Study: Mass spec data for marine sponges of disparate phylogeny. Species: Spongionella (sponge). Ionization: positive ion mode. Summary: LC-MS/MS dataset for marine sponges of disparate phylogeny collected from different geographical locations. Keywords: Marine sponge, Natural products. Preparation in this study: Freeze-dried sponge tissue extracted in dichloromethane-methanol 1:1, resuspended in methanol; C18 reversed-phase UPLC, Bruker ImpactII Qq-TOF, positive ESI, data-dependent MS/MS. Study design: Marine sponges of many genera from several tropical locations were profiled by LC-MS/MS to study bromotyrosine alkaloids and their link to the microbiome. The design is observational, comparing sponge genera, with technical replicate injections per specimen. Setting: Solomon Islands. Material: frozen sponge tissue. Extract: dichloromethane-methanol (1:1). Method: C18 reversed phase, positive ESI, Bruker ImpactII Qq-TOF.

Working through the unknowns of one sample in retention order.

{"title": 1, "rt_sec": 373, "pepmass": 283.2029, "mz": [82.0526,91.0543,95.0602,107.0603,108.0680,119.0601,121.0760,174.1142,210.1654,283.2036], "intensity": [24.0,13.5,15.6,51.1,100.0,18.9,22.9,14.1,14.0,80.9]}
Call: Small ions: 95.0602 C5H7N2+, 91.0543 C7H7+. No formula scored well. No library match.

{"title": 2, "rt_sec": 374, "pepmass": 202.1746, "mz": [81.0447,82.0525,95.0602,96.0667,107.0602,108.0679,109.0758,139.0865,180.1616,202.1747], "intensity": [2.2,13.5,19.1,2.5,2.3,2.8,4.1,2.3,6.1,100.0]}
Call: No formula scored well. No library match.

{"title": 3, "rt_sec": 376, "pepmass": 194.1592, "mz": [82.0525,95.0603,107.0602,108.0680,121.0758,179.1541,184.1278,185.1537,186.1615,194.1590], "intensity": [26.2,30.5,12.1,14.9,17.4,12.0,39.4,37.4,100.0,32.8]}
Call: No formula scored well. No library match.

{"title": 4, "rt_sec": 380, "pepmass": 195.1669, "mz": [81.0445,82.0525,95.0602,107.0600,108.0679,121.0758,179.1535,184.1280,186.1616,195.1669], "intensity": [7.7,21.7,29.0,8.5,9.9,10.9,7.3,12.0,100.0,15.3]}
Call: No formula scored well. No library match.

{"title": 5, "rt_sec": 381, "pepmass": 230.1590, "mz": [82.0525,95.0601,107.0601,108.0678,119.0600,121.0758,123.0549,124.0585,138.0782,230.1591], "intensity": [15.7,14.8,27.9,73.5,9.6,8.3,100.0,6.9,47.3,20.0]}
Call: Small ions: 95.0601 C5H7N2+. No formula scored well. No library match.

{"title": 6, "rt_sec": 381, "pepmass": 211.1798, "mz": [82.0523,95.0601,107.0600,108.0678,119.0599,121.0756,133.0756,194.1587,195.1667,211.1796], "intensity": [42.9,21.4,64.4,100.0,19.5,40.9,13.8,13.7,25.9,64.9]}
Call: Small ions: 95.0601 C5H7N2+. Tentative formulas, best first: C12H23N2O+ 0.34. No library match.

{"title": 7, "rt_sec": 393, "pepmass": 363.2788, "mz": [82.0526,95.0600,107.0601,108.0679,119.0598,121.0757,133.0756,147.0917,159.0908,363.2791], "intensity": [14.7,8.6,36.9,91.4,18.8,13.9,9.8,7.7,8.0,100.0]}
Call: Tentative formulas, best first: C25H35N2+ 0.56. The first would be C25H34N2 as [M+H]+. If C25H35N2+: assigned ions: 119.0598 C7H7N2+, 107.0601 C6H7N2+, 95.0600 C5H7N2+. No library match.

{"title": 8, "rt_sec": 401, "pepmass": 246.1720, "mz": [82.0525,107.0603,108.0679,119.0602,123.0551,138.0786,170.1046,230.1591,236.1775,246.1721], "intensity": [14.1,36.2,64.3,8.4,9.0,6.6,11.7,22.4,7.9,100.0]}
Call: No formula scored well. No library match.

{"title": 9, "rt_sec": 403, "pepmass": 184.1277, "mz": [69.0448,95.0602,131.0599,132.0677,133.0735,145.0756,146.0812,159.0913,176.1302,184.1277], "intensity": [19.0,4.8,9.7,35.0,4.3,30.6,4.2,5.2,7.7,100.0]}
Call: No formula scored well. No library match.

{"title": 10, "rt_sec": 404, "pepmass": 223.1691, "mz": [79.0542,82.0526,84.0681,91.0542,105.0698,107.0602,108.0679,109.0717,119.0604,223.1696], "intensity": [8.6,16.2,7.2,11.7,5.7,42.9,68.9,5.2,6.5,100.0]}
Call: Best ion formula, uncertain: C14H23O2+. The call may need more than this one scan. Much of the strong signal is not assigned to this ion.

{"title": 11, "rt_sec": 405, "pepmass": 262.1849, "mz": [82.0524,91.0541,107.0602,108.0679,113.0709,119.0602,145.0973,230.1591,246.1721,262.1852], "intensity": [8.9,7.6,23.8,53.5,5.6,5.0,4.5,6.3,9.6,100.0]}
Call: Losses from the precursor: CH4O to 230.1591. No formula scored well. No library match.

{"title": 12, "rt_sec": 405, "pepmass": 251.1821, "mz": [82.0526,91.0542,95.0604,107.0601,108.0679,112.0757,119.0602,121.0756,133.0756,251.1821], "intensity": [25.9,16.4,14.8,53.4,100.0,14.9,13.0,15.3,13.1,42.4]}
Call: Small ions: 91.0542 C7H7+. No formula scored well. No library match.

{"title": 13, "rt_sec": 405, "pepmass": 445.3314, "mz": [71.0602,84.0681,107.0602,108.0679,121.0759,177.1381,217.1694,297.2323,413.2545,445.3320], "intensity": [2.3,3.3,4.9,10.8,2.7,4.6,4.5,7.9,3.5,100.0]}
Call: Small ions: 71.0602 C3H7N2+. Tentative formulas, best first: C29H41N4+ 0.09. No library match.

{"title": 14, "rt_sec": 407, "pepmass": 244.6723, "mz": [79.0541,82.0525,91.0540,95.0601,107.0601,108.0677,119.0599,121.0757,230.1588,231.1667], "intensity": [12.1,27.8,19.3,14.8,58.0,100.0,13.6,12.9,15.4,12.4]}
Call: No formula scored well. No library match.

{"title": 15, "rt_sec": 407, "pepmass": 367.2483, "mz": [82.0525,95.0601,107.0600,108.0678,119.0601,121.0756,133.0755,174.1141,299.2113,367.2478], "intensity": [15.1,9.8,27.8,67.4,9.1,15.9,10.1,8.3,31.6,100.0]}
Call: Small ions: 119.0601 C7H7N2+, 107.0600 C6H7N2+, 95.0601 C5H7N2+. Tentative formulas, best first: C22H31N4O+ 0.15. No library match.

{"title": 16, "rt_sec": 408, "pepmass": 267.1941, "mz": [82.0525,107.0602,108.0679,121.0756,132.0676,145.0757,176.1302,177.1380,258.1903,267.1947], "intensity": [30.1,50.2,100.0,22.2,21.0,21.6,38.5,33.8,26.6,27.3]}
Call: Losses from the precursor: C3H9NO2 to 176.1302. No formula scored well. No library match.

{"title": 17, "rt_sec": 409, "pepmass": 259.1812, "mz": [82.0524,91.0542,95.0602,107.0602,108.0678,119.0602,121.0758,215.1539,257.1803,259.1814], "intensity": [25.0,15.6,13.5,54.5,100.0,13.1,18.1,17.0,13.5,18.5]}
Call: Small ions: 95.0602 C5H7N2+, 91.0542 C7H7+. Tentative formulas, best first: C16H23N2O+ 0.18. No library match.

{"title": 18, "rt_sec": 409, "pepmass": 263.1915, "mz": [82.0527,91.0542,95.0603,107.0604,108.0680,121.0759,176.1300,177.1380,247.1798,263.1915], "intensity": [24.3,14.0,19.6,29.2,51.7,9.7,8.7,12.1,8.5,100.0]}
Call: No formula scored well. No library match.

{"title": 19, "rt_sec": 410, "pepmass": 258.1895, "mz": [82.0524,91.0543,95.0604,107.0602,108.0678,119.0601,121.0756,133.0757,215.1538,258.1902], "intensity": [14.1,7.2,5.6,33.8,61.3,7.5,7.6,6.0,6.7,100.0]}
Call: No formula scored well. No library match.

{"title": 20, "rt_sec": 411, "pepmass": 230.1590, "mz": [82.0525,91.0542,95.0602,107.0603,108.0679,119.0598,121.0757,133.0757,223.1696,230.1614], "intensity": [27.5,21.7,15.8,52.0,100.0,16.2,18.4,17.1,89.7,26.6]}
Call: No formula scored well. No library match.

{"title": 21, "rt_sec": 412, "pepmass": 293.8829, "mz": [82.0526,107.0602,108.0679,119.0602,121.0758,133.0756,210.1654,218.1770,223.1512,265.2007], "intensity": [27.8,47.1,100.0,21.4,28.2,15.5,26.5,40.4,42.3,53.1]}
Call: No formula scored well. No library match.

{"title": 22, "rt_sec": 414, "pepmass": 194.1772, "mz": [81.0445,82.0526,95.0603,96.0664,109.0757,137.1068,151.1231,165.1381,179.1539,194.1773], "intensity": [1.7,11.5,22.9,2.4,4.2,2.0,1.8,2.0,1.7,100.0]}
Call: Small ions: 165.1381 C10H17N2+, 151.1231 C9H15N2+, 137.1068 C8H13N2+. No formula scored well. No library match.

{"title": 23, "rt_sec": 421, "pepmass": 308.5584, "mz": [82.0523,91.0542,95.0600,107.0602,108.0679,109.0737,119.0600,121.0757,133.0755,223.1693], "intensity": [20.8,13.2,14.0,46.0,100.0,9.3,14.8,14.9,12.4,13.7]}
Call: Small ions: 95.0600 C5H7N2+, 91.0542 C7H7+. No formula scored well. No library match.

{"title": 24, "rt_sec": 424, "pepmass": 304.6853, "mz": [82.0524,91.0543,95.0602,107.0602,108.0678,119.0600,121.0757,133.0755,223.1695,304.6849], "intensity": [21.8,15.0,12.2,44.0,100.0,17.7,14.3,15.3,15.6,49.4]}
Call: Small ions: 95.0602 C5H7N2+, 91.0543 C7H7+. No formula scored well. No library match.

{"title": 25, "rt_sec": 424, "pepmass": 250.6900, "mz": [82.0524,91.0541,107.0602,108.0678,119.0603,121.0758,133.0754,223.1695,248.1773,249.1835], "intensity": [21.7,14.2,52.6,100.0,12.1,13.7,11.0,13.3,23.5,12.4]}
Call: No formula scored well. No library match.

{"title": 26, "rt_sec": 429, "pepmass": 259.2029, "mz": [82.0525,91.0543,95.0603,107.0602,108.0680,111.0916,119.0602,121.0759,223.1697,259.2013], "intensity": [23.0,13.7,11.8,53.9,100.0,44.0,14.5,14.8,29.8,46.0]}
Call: Small ions: 111.0916 C6H11N2+. No formula scored well. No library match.

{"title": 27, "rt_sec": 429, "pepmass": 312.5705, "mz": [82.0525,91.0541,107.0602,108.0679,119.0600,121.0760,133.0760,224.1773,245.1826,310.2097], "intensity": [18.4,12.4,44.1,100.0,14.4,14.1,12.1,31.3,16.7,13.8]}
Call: Small ions: 91.0541 C7H7+. No formula scored well. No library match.

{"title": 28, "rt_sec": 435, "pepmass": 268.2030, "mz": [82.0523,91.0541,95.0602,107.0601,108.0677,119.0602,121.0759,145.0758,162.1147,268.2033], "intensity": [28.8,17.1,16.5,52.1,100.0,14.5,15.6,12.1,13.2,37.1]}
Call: Small ions: 95.0602 C5H7N2+, 91.0541 C7H7+. No formula scored well. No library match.

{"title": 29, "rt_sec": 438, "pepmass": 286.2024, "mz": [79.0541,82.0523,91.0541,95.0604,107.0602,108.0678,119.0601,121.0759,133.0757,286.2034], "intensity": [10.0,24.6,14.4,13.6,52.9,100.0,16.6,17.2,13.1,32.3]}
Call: Small ions: 95.0604 C5H7N2+, 79.0541 C6H7+. No formula scored well. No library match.

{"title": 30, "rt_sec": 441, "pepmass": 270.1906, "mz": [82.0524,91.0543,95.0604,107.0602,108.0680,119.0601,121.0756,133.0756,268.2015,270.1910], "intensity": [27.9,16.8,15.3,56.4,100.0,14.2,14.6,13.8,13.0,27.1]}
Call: Small ions: 95.0604 C5H7N2+. No formula scored well. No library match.

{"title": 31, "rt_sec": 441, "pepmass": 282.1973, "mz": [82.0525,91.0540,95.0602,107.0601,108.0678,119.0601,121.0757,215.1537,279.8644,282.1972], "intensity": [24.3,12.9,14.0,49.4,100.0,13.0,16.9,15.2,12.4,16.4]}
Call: Small ions: 107.0601 C6H7N2+, 95.0602 C5H7N2+, 91.0540 C7H7+. Tentative formulas, best first: C18H24N3+ 0.14. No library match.

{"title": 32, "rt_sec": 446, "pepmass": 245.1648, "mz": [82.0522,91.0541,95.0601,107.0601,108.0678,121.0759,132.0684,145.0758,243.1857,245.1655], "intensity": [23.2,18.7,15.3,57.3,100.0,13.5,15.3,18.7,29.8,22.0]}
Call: Ion C15H21N2O+, likely [M+H]+ of C15H20N2O; structure open.
Fragment ions: 245.1655 = C15H21N2O+ precursor; 107.0601 = C6H7N2+; 95.0601 = C5H7N2+; 91.0541 = C7H7+

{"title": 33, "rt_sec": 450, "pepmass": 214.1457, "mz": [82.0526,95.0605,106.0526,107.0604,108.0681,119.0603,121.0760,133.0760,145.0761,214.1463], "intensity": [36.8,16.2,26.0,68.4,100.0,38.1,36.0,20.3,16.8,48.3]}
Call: No formula scored well. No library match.

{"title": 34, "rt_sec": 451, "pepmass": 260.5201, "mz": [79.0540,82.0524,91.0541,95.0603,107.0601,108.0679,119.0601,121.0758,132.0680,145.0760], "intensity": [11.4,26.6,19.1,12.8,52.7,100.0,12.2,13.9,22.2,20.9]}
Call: No formula scored well. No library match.
